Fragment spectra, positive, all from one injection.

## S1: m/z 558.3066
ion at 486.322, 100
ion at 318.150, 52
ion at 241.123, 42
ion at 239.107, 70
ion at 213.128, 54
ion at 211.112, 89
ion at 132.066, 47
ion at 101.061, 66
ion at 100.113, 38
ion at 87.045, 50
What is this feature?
Ion formula probably C31H44NO8+. This scan alone may not settle the call. Confidence 0.68. tR 754 s.
Peak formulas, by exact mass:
  87.045 C4H7O2+
  100.113 C6H14N+
  101.061 C5H9O2+
  132.066 C5H10NO3+
  211.112 C15H15O+
  213.128 C15H17O+
  239.107 C16H15O2+
  241.123 C16H17O2+
  486.322 C29H44NO5+

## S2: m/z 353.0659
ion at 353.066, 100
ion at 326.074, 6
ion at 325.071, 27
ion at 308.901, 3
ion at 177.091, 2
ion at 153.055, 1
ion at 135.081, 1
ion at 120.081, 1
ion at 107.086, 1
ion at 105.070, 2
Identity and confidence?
Fragments with one fitting formula: 105.070 C8H9+. Formula candidates: C19H13O7+ (score 0.54, explains 61%). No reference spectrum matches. tR 760 s.

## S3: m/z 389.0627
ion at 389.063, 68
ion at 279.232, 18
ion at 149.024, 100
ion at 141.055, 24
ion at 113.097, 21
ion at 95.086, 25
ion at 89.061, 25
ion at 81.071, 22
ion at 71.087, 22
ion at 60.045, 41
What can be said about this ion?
C17H18KO8+; most likely C17H18O8 as [M+K]+. No structure assigned. This scan alone may not settle the call. Confidence 0.73. tR 762 s.
Peak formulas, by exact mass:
  71.087 C5H11+
  81.071 C6H9+
  89.061 C4H9O2+
  95.086 C7H11+
  113.097 C7H13O+
  141.055 C7H9O3+
  149.024 C8H5O3+
  389.063 C17H18KO8+ precursor

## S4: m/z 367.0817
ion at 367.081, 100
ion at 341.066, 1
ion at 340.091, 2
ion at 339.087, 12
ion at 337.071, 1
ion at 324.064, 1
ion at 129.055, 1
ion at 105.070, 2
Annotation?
Ion formula probably C20H15O7+. Confidence 0.69. tR 750 s.
Peak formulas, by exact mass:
  105.070 C8H9+
  337.071 C19H13O6+
  339.087 C19H15O6+
  341.066 C18H13O7+
  367.081 C20H15O7+ precursor

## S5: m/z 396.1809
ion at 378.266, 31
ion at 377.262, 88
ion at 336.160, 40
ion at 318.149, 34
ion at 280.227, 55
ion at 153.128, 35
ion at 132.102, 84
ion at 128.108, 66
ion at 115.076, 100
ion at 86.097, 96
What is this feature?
Ion formula probably C23H26NO5+. This scan alone may not settle the call. Confidence 0.78. tR 756 s.
Peak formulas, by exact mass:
  86.097 C5H12N+
  115.076 C6H11O2+
  128.108 C7H14NO+
  132.102 C6H14NO2+
  153.128 C10H17O+
  318.149 C21H20NO2+
  336.160 C21H22NO3+

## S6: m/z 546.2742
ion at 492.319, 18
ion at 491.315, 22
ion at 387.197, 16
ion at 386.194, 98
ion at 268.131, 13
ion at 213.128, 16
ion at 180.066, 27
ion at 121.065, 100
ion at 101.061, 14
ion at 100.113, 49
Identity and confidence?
Fragments with one fitting formula: 121.065 C8H9O+, 101.061 C5H9O2+, 100.113 C6H14N+. No formula scored well. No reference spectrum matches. tR 756 s.

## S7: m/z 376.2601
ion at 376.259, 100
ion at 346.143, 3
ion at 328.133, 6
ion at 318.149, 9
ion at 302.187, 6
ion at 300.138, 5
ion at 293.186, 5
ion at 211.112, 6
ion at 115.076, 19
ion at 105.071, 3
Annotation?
C21H34N3O3+; most likely C21H33N3O3 as [M+H]+. No structure assigned. This scan alone may not settle the call. Confidence 0.77. tR 755 s.
Peak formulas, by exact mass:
  105.071 C8H9+
  115.076 C6H11O2+
  293.186 C16H25N2O3+
  302.187 C17H24N3O2+
  376.259 C21H34N3O3+ precursor
Possible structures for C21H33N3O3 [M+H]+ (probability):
  CC(C)(C)C(=O)Nc1cc(NC(=O)C(C)(C)C)cc(NC(=O)C(C)(C)C)c1: 0.31
  none of these: 0.69

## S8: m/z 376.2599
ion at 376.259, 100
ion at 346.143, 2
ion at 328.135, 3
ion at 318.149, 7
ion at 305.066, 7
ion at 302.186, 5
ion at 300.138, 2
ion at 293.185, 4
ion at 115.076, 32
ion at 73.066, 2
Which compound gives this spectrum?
C21H34N3O3+; most likely C21H33N3O3 as [M+H]+. No structure assigned. This scan alone may not settle the call. Confidence 0.71. tR 744 s.
Peak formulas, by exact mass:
  73.066 C4H9O+
  115.076 C6H11O2+
  302.186 C17H24N3O2+
  376.259 C21H34N3O3+ precursor
Possible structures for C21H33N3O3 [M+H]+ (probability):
  CC(C)(C)C(=O)Nc1cc(NC(=O)C(C)(C)C)cc(NC(=O)C(C)(C)C)c1: 0.28
  none of these: 0.72

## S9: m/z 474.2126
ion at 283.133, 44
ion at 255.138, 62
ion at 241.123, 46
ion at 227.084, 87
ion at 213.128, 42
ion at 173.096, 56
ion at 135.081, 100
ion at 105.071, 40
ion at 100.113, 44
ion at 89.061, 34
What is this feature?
C25H32NO8+; most likely C25H31NO8 as [M+H]+. No structure assigned. Confidence 0.88. tR 753 s.
Peak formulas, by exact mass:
  89.061 C4H9O2+
  100.113 C6H14N+
  105.071 C8H9+
  135.081 C9H11O+
  173.096 C12H13O+
  213.128 C15H17O+
  241.123 C16H17O2+
  255.138 C17H19O2+
  283.133 C18H19O3+
Possible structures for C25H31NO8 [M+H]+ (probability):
  CC=C(C=C(C)C=C(C)C=CC=C(C)C(=O)C12OC1C(O)(CCOC(C)=O)NC2=O)C(=O)OC (in silico): 0.10
  none of these: 0.90

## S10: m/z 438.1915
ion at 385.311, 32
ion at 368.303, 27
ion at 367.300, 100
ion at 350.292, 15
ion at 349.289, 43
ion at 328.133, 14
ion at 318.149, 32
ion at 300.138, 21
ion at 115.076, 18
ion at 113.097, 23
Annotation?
Ion formula probably C25H28NO6+. Much of the strong signal is not assigned to this ion. tR 755 s.

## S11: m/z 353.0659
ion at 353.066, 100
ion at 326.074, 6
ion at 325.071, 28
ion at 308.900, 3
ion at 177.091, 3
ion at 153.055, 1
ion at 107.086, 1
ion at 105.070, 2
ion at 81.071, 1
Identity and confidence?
Fragments with one fitting formula: 105.070 C8H9+. Formula candidates: C19H13O7+ (score 0.59, explains 57%). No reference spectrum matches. tR 749 s.

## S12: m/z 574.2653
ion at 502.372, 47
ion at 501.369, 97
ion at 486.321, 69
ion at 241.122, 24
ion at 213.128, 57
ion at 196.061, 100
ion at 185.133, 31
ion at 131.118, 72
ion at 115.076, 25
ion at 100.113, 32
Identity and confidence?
C30H40NO10+; most likely C30H39NO10 as [M+H]+. No structure assigned. This scan alone may not settle the call. Confidence 0.76. tR 758 s.
Peak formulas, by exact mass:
  100.113 C6H14N+
  115.076 C6H11O2+
  185.133 C14H17+
  196.061 C9H10NO4+
  213.128 C15H17O+

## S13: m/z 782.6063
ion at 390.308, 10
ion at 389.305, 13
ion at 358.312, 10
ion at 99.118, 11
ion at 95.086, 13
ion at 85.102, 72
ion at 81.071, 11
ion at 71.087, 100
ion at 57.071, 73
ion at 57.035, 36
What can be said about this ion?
Ion formula probably C45H85NO7P+. Class: Glycerophospholipids. Confidence 0.78. tR 762 s.
Peak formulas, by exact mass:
  57.035 C3H5O+
  57.071 C4H9+
  71.087 C5H11+
  81.071 C6H9+
  85.102 C6H13+
  95.086 C7H11+
  99.118 C7H15+
  358.312 C24H40NO+
  389.305 C25H41O3+

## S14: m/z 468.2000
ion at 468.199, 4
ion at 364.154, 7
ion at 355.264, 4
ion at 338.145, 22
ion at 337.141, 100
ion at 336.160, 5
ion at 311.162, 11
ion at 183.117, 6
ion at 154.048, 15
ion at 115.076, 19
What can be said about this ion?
C24H31NNaO7+; most likely C24H31NO7 as [M+Na]+. No structure assigned. Confidence 0.87. tR 755 s.
Peak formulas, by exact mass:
  115.076 C6H11O2+
  154.048 C5H9NNaO3+
  183.117 C14H15+
  311.162 C18H24NaO3+
  336.160 C21H22NO3+
  337.141 C19H22NaO4+
  468.199 C24H31NNaO7+ precursor

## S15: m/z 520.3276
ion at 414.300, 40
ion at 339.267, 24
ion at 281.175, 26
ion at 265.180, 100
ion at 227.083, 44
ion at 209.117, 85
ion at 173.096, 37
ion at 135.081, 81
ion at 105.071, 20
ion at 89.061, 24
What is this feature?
C29H46NO7+; most likely C29H45NO7 as [M+H]+. No structure assigned. This scan alone may not settle the call. Confidence 0.82. tR 747 s.
Peak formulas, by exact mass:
  105.071 C8H9+
  135.081 C9H11O+
  173.096 C12H13O+
  209.117 C12H17O3+
  265.180 C16H25O3+
  281.175 C16H25O4+
  414.300 C26H40NO3+

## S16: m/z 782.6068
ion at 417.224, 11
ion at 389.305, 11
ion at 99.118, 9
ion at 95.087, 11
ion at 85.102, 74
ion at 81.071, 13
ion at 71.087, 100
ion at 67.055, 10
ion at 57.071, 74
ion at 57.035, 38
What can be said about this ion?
Ion formula probably C45H85NO7P+. Confidence 0.78. tR 751 s.
Peak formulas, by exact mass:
  57.035 C3H5O+
  57.071 C4H9+
  67.055 C5H7+
  71.087 C5H11+
  81.071 C6H9+
  85.102 C6H13+
  95.087 C7H11+
  99.118 C7H15+
  389.305 C25H41O3+

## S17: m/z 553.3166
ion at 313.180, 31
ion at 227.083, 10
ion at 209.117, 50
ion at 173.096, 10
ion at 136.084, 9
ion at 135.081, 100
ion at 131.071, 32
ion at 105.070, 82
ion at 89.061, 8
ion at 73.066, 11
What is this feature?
Fragments with one fitting formula: 135.081 C9H11O+, 131.071 C6H11O3+, 105.070 C8H9+, 89.061 C4H9O2+, 73.066 C4H9O+. No formula scored well. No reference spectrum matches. tR 759 s.

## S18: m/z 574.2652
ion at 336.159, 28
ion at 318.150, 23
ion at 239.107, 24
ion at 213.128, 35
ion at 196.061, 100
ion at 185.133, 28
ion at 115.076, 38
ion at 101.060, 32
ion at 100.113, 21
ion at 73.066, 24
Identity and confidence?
C30H40NO10+; most likely C30H39NO10 as [M+H]+. No structure assigned. Confidence 0.80. tR 747 s.
Peak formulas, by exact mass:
  73.066 C4H9O+
  100.113 C6H14N+
  101.060 C5H9O2+
  115.076 C6H11O2+
  185.133 C14H17+
  196.061 C9H10NO4+
  213.128 C15H17O+
  239.107 C16H15O2+
  318.150 C21H20NO2+
  336.159 C21H22NO3+

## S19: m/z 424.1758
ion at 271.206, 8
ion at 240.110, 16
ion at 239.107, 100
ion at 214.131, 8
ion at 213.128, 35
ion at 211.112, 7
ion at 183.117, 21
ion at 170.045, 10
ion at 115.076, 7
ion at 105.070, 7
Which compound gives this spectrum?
C24H26NO6+; most likely C24H25NO6 as [M+H]+. No structure assigned. Confidence 0.78. tR 762 s.
Peak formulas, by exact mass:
  105.070 C8H9+
  115.076 C6H11O2+
  170.045 C7H8NO4+
  183.117 C14H15+
  211.112 C15H15O+
  213.128 C15H17O+
  239.107 C16H15O2+

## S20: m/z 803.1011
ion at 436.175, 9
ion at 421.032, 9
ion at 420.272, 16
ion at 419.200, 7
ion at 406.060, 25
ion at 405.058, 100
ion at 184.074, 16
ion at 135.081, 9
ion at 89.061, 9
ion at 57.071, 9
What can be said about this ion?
Fragments with one fitting formula: 135.081 C9H11O+, 89.061 C4H9O2+. No formula scored well. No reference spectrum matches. tR 753 s.

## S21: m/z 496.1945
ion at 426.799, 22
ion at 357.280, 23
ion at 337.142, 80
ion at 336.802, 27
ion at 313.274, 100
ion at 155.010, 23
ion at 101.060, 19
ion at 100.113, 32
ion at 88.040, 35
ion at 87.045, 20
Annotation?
C25H31NNaO8+; most likely C25H31NO8 as [M+Na]+. No structure assigned. Another ion of the same compound would help confirm this. Confidence 0.84. tR 754 s.
Peak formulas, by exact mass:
  87.045 C4H7O2+
  88.040 C3H6NO2+
  100.113 C6H14N+
  101.060 C5H9O2+
  337.142 C19H22NaO4+

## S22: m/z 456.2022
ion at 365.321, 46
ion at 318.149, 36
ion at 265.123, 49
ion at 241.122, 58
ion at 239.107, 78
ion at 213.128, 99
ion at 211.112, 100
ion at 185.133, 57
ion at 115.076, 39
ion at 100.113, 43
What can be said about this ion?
Ion formula probably C25H30NO7+. Another ion of the same compound would help confirm this. Confidence 0.81. tR 751 s.
Peak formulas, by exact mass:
  100.113 C6H14N+
  115.076 C6H11O2+
  185.133 C14H17+
  211.112 C15H15O+
  213.128 C15H17O+
  239.107 C16H15O2+
  241.122 C16H17O2+
  265.123 C18H17O2+
  318.149 C21H20NO2+

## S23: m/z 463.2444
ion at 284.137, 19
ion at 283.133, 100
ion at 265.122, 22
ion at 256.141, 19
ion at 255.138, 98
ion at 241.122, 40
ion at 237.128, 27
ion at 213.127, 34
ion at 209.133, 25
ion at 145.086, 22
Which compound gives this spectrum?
Ion formula probably C24H35N2O7+. Confidence 0.56. tR 750 s.
Peak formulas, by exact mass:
  145.086 C7H13O3+
  209.133 C16H17+
  213.127 C15H17O+
  237.128 C17H17O+
  241.122 C16H17O2+
  255.138 C17H19O2+
  283.133 C18H19O3+

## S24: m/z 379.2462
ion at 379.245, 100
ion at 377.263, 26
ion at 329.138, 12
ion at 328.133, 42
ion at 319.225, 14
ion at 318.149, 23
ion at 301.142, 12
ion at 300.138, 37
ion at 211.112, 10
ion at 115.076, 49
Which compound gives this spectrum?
Fragments with one fitting formula: 115.076 C6H11O2+. No formula scored well. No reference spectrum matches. tR 753 s.

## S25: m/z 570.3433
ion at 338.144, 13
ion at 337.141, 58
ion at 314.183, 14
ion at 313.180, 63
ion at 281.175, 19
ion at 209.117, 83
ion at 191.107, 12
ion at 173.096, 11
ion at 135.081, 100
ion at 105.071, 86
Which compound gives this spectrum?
Fragments with one fitting formula: 135.081 C9H11O+, 105.071 C8H9+. No formula scored well. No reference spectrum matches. tR 756 s.

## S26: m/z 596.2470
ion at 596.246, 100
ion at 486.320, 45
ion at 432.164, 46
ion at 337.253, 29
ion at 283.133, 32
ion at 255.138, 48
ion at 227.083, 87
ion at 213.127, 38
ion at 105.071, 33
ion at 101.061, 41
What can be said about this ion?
C30H39NNaO10+; most likely C30H39NO10 as [M+Na]+. No structure assigned. Another ion of the same compound would help confirm this. Confidence 0.74. tR 745 s.
Peak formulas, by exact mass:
  101.061 C5H9O2+
  105.071 C8H9+
  255.138 C15H20NaO2+
  337.253 C24H33O+
  432.164 C20H27NNaO8+
  596.246 C30H39NNaO10+ precursor

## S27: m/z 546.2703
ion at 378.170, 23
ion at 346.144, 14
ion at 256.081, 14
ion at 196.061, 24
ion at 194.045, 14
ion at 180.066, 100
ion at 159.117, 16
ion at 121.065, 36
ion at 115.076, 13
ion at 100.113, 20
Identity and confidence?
C29H40NO9+; most likely C29H39NO9 as [M+H]+. No structure assigned. Confidence 0.78. tR 745 s.
Peak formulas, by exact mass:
  100.113 C6H14N+
  115.076 C6H11O2+
  121.065 C8H9O+
  159.117 C12H15+
  180.066 C9H10NO3+
  194.045 C9H8NO4+
  196.061 C9H10NO4+
  256.081 C11H14NO6+
  346.144 C19H22O6+•
  378.170 C20H26O7+•

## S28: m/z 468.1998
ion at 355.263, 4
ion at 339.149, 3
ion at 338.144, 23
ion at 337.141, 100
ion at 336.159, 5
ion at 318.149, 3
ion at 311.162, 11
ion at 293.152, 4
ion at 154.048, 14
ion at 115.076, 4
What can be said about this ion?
C24H31NNaO7+; most likely C24H31NO7 as [M+Na]+. No structure assigned. Confidence 0.87. tR 745 s.
Peak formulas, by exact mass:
  154.048 C5H9NNaO3+
  311.162 C18H24NaO3+
  336.159 C19H23NNaO3+
  337.141 C19H22NaO4+

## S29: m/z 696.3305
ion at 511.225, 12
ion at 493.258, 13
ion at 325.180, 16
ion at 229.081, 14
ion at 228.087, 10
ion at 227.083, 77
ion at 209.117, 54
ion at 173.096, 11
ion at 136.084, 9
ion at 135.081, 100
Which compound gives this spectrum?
C39H51ClNO8+; most likely C39H47ClO8 as [M+NH4]+. No structure assigned. Class: Benzene and substituted derivatives. Confidence 0.89. tR 758 s.
Peak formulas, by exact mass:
  135.081 C9H11O+
  173.096 C12H13O+
  227.083 C12H16ClO2+
  493.258 C24H42ClO8+
  511.225 C30H36ClO5+
Possible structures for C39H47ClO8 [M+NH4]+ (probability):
  CC(C)(c1ccc(OCC(O)CO)cc1)c1ccc(OCC(O)COc2ccc(C(C)(C)c3ccc(OCC(O)CCl)cc3)cc2)cc1 (in silico): 0.21
  none of these: 0.79

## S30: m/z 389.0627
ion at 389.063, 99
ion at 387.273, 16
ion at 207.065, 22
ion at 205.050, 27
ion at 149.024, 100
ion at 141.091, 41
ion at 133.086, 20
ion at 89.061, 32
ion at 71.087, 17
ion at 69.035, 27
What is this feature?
C17H18KO8+; most likely C17H18O8 as [M+K]+. No structure assigned. Confidence 0.80. tR 752 s.
Peak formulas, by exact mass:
  69.035 C4H5O+
  71.087 C5H11+
  89.061 C4H9O2+
  133.086 C6H13O3+
  141.091 C8H13O2+
  149.024 C8H5O3+
  205.050 C11H9O4+
  207.065 C11H11O4+
  389.063 C17H18KO8+ precursor

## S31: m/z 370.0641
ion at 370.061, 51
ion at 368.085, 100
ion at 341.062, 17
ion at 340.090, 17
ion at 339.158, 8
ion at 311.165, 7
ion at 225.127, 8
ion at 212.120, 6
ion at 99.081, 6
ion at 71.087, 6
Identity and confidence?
Fragments with one fitting formula: 99.081 C6H11O+. No formula scored well. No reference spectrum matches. tR 759 s.

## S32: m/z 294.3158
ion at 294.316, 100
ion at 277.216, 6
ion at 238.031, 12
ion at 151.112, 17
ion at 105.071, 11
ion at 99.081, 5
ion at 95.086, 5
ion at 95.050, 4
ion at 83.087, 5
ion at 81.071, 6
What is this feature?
Fragments with one fitting formula: 95.086 C7H11+, 83.087 C6H11+, 81.071 C6H9+. No formula scored well. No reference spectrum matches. tR 746 s.

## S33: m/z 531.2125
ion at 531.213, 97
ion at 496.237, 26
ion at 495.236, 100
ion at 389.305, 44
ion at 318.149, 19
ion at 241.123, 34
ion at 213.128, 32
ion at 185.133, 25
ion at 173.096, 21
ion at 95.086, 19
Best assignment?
C27H37ClNaO7+; most likely C27H37ClO7 as [M+Na]+. No structure assigned. Another ion of the same compound would help confirm this. Confidence 0.70. tR 748 s.
Peak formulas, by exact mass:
  95.086 C7H11+
  173.096 C12H13O+
  185.133 C14H17+
  213.128 C15H17O+
  241.123 C16H17O2+
  495.236 C27H36NaO7+
  531.213 C27H37ClNaO7+ precursor

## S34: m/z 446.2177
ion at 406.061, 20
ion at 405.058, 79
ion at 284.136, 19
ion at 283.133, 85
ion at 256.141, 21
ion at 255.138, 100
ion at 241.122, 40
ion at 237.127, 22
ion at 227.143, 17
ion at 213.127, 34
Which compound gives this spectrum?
C24H32NO7+; most likely C24H31NO7 as [M+H]+. No structure assigned. Confidence 0.83. tR 754 s.
Peak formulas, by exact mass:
  213.127 C15H17O+
  227.143 C16H19O+
  237.127 C17H17O+
  255.138 C17H19O2+
  283.133 C18H19O3+

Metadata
Sample origin: Fusarium fujikuroi
Instrument: Q Exactive
This injection: medium: low-nitrogen ICI medium (6 mM NH4NO3); treatment: conditioned medium of R. solanacearum ΔrmyA mutant (no ralsolamycin); material: culture extract
Project: Fusarium
